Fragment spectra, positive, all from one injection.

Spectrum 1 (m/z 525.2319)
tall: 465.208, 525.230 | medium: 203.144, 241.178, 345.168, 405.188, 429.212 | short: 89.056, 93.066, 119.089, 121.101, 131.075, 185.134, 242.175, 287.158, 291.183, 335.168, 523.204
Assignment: Tentative composition C24H38NaO11+. This scan alone may not settle the call. Observed at 4.8 min.

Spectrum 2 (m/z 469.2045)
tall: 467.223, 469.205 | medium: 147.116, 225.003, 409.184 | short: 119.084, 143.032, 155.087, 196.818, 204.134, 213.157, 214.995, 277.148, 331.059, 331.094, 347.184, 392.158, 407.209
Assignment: Tentative composition C21H34NaO10+. Observed at 4.8 min.

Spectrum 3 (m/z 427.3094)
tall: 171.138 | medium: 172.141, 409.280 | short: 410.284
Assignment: Fragments with one fitting formula: 171.138 C10H19O2+. Tentative formulas, best first: C22H43N4O2S+ (50% of fragment height). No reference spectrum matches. Observed at 4.9 min.

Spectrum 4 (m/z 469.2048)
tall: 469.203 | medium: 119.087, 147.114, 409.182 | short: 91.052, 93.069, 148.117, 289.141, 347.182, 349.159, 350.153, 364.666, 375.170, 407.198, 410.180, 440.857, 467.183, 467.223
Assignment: Tentative composition C21H34NaO10+. This scan alone may not settle the call. Observed at 4.8 min.

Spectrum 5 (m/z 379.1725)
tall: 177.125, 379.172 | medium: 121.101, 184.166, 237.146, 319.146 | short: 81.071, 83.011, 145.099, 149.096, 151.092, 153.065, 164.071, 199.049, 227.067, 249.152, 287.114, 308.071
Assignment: Tentative composition C18H28NaO7+. Observed at 4.5 min.

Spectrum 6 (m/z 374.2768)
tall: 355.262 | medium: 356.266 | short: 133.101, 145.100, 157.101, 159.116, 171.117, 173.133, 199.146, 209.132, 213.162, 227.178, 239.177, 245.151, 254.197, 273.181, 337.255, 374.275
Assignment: Tentative composition C24H37O3+. What was isolated is the M+1 isotope of that ion. Confidence 0.85. Observed at 4.6 min.

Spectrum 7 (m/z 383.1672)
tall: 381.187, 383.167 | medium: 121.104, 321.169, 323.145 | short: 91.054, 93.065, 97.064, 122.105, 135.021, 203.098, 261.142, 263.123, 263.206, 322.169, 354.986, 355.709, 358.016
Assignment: Tentative composition C17H28NaO8+. This scan alone may not settle the call. Observed at 4.6 min.

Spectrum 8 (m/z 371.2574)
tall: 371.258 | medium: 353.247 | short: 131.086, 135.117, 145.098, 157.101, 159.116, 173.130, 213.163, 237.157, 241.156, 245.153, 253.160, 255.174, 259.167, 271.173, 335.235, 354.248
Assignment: C24H35O3+; most likely C24H38O5 as [M+H-2H2O]+. No structure assigned. Observed at 4.6 min.

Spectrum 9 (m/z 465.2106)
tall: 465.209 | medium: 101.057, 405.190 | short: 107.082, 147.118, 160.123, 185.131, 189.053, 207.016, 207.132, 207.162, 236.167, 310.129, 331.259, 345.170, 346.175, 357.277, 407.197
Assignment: Tentative composition C22H34NaO9+. This scan alone may not settle the call. Observed at 4.8 min.

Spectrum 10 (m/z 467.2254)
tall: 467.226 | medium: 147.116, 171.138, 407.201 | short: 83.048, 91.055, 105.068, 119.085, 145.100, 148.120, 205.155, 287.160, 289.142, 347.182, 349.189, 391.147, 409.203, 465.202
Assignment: Fragments with one fitting formula: 171.138 C10H19O2+, 147.116 C11H15+, 119.085 C9H11+. No formula scored well. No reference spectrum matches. Observed at 4.9 min.

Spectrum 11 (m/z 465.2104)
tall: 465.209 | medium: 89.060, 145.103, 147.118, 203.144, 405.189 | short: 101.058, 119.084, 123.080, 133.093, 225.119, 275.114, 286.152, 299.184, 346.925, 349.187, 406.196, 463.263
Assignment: Tentative composition C22H34NaO9+. This scan alone may not settle the call. Observed at 4.7 min.

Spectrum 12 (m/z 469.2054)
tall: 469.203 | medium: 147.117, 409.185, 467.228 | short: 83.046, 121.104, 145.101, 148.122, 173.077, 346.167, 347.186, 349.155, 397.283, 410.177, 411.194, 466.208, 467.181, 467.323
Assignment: Tentative composition C21H34NaO10+. This scan alone may not settle the call. Observed at 4.8 min.

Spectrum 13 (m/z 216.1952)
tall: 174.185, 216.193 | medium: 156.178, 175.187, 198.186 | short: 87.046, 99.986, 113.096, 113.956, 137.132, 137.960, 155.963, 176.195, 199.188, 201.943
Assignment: C12H26NO2+; most likely C12H25NO2 as [M+H]+. No structure assigned. This scan alone may not settle the call. Confidence 0.91. Observed at 4.4 min.
Possible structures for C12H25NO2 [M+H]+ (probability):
  CC(=O)NCCCCCCCCCCO (in silico): 13%
  CCCCCCCCN(CCO)C(C)=O (in silico): 4%
  other: 83%
Peak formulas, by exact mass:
  216.193: C12H26NO2+ (precursor)
  174.185: C10H24NO+
  137.132: C10H17+

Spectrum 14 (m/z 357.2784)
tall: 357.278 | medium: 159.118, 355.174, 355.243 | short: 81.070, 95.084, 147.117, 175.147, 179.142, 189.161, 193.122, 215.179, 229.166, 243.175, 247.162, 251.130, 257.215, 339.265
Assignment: Tentative composition C24H37O2+. Observed at 4.7 min.

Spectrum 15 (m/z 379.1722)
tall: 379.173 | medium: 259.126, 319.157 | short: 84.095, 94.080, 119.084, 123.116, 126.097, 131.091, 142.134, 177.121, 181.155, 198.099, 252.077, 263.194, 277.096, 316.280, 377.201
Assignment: Composition C18H28NaO7+; not identified further. This scan alone may not settle the call. Observed at 4.5 min.

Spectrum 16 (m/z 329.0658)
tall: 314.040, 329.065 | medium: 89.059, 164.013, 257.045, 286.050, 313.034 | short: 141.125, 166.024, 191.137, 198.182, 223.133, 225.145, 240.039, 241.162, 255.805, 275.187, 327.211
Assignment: Composition C17H13O7+; not identified further. Observed at 4.7 min.

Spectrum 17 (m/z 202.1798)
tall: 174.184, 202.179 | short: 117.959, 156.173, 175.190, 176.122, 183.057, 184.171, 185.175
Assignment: C11H24NO2+; most likely C11H23NO2 as [M+H]+. No structure assigned. This scan alone may not settle the call. Confidence 0.82. Observed at 4.4 min.
Peak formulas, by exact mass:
  202.179: C11H24NO2+ (precursor)
  174.184: C10H24NO+
  156.173: C10H22N+

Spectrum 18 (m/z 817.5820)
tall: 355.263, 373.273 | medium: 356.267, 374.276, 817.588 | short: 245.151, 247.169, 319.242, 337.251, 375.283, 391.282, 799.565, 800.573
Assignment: Composition C48H81O10+; not identified further. Observed at 4.6 min.

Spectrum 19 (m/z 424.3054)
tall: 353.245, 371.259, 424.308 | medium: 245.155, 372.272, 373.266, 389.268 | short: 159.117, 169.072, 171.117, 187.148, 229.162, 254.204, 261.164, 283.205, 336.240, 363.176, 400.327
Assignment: Composition C24H42NO5+; not identified further. Observed at 4.6 min.

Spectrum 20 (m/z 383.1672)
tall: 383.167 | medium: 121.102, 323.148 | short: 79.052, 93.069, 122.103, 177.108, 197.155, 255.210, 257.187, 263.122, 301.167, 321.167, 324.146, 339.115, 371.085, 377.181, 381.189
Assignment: Tentative composition C17H28NaO8+. This scan alone may not settle the call. Observed at 4.6 min.

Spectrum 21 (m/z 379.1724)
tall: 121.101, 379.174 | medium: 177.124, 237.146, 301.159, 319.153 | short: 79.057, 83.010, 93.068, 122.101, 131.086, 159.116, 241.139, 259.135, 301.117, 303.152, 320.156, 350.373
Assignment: Fragments with one fitting formula: 159.116 C12H15+, 121.101 C9H13+. No formula scored well. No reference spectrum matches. Observed at 4.6 min.

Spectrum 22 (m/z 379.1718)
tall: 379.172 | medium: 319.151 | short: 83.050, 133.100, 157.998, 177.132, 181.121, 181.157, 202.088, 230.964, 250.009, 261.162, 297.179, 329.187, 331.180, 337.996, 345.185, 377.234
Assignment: Composition C18H28NaO7+; not identified further. This scan alone may not settle the call. Observed at 4.5 min.

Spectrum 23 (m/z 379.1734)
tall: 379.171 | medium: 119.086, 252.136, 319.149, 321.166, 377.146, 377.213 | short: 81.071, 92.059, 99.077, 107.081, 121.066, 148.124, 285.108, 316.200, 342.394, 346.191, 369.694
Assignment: Composition C18H28NaO7+; not identified further. This scan alone may not settle the call. Observed at 4.5 min.

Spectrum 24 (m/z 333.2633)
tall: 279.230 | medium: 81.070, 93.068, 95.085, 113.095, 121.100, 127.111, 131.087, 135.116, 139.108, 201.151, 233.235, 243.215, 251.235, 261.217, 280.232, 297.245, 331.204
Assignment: C18H37O5+; most likely C18H36O5 as [M+H]+. No structure assigned. This scan alone may not settle the call. Confidence 0.76. Observed at 4.7 min.
Peak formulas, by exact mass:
  279.230: C18H31O2+
  251.235: C17H31O+
  135.116: C10H15+
  127.111: C8H15O+
  121.100: C9H13+
  113.095: C7H13O+
  95.085: C7H11+
  81.070: C6H9+

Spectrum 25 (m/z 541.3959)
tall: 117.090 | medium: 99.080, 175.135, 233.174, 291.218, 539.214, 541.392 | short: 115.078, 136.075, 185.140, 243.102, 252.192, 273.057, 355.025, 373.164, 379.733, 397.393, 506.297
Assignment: Likely PPG (9), CC(O)COC(C)COC(C)COC(C)COC(C)COC(C)COC(C)COC(C)COC(C)CO (C27H56O10, [M+H]+). Confidence 0.83. Observed at 4.7 min.
Possible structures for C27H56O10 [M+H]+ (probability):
  PPG (9), CC(O)COC(C)COC(C)COC(C)COC(C)COC(C)COC(C)COC(C)COC(C)CO: 83%
  other: 17%
Peak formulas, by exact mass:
  541.392: C27H57O10+ (precursor)
  233.174: C12H25O4+
  117.090: C6H13O2+
  99.080: C6H11O+

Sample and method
Sample origin: Homo sapiens
Mass spectrometer: maXis
Study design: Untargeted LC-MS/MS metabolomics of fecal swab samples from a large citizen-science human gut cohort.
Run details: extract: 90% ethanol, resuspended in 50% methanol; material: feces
Data set: AmericanGut3K dataset
Accession: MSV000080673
